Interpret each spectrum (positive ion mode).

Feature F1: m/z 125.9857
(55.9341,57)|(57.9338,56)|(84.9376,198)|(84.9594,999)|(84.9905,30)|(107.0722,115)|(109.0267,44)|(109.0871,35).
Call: Reads as inorganic or metal-containing ion. (p = 0.80). RT = 62 s

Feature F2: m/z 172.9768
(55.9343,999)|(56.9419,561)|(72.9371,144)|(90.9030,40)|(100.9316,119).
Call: Reads as inorganic or metal-containing ion. (p = 0.80). RT = 62 s

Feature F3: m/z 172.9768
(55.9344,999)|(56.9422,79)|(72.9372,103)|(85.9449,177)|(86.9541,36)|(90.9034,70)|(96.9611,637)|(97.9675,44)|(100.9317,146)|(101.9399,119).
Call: Reads as inorganic or metal-containing ion. (p = 0.80). RT = 61 s

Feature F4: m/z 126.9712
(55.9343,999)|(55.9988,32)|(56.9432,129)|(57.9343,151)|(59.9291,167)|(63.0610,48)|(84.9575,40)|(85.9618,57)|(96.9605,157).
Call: Ion formula probably C3H5Cl2O+. A better scan would help confirm this. Some main peaks are unassigned, so the spectrum may be mixed. RT = 62 s

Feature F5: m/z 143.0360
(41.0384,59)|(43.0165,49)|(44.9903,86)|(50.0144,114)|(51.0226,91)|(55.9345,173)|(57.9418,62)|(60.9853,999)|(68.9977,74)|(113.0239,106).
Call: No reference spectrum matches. Formula: undetermined. Low-mass fragments fit 51.0226 C4H3+, 41.0384 C3H5+. RT = 63 s

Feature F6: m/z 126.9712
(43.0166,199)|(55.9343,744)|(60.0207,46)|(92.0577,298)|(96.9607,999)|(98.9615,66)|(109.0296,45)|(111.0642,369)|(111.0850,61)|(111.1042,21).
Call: Ion formula probably C3H5Cl2O+. A better scan would help confirm this. Some main peaks are unassigned, so the spectrum may be mixed. RT = 62 s

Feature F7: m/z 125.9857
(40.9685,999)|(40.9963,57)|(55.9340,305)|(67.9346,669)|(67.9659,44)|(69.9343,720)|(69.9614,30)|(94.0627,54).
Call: Reads as inorganic or metal-containing ion. (p = 0.80). RT = 62 s

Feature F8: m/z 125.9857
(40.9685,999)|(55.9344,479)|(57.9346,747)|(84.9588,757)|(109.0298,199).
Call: Reads as inorganic or metal-containing ion. (p = 0.65). RT = 62 s

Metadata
Organism or sample type: Aspergillus section Flavi
Instrument: Agilent Quadrupole Time-of-Flight LC/MS
Study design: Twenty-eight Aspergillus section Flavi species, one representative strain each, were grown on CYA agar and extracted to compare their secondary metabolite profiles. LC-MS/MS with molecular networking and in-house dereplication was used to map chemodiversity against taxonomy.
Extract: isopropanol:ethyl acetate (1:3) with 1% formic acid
Time: 7 days
Medium: Czapek yeast agar (CYA)
Material: agar culture plugs
Dataset: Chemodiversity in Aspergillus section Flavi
